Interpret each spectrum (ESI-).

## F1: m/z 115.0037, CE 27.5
strong (>30%): 71.014 [C3H3O2-]
medium (5-30%): 115.003 [C4H3O4- (precursor)] 71.050 59.014 [C2H3O2- acetate or sugar cross-ring ion]
-> Likely Fumaric acid, O=C(O)C=CC(=O)O (C4H4O4, [M-H]-).
Candidates for C4H4O4 [M-H]-, with the chance of each: 0.81 Fumaric acid, O=C(O)C=CC(=O)O; 0.19 none of these

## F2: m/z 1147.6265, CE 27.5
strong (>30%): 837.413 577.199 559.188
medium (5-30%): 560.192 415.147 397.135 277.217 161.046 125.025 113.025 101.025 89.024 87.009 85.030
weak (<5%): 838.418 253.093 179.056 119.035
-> Small ions: 125.025 C6H5O3-, 113.025 C5H5O3-, 101.025 C4H5O3-, 89.024 C3H5O3-, 87.009 C3H3O3-, 85.030 C4H5O2-. No formula scored well. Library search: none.

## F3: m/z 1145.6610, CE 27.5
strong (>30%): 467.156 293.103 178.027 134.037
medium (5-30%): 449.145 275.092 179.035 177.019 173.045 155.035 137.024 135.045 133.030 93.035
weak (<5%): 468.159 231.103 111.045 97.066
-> Small ions: 137.024 C7H5O3-, 93.035 C6H5O-. No formula scored well. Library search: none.

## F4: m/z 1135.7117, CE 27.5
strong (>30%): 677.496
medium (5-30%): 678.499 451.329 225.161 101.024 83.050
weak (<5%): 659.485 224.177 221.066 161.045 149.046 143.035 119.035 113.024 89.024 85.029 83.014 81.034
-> Small ions: 101.024 C4H5O3-, 83.050 C5H7O-. No formula scored well. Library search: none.

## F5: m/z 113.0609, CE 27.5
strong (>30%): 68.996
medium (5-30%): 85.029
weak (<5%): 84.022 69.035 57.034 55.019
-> Neutral losses: C2H4 to 85.029. Small ions: 85.029 C4H5O2-. No formula scored well. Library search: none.

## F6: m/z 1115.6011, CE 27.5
strong (>30%): 525.307 465.286 [C26H41O7-] 113.025 [C5H5O3-] 101.024 [C4H5O3-]
medium (5-30%): 483.297 [C26H43O8-] 466.288 179.056 [C6H11O6-] 161.046 [C6H9O5-] 149.045 [C5H9O5-] 143.035 [C6H7O4-] 119.035 [C4H7O4-] 95.014 [C5H3O2-] 89.024 [C3H5O3-] 85.030 [C4H5O2-] 83.014 [C4H3O2-]
weak (<5%): 191.056 131.035 87.009
-> Ion formula probably C56H91O22-.

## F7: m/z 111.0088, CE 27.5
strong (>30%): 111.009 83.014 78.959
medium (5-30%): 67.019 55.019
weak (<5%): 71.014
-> Likely formula C5H4O3 ([M-H]-, ion C5H3O3-).

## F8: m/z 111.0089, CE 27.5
strong (>30%): 111.009 [C5H3O3- (precursor)] 83.014 [C4H3O2-] 78.959
medium (5-30%): 67.019 [C4H3O-] 55.019 [C3H3O-]
weak (<5%): 84.017 71.014 58.057
-> Likely formula C5H4O3 ([M-H]-, ion C5H3O3-).
Candidates for C5H4O3 [M-H]-, with the chance of each: 0.30 3-hydroxy-2H-pyran-2-one, O=c1occcc1O; 0.11 5-hydroxyfuran-2-carbaldehyde, O=Cc1ccc(O)o1; 0.06 3-hydroxyfuran-2-carbaldehyde, O=Cc1occc1O; 0.05 5-hydroxypyran-2-one, O=c1ccc(O)co1; 0.03 5-hydroxycyclopent-3-ene-1,2-dione, O=C1C=CC(O)C1=O (in silico); 0.45 none of these

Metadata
Species named by the depositors: Broussonetia papyrifera
Instrument: Q Exactive
Data set: Reference metabolome of Broussonetia papyrifera, several tissues, redundant spectra removed
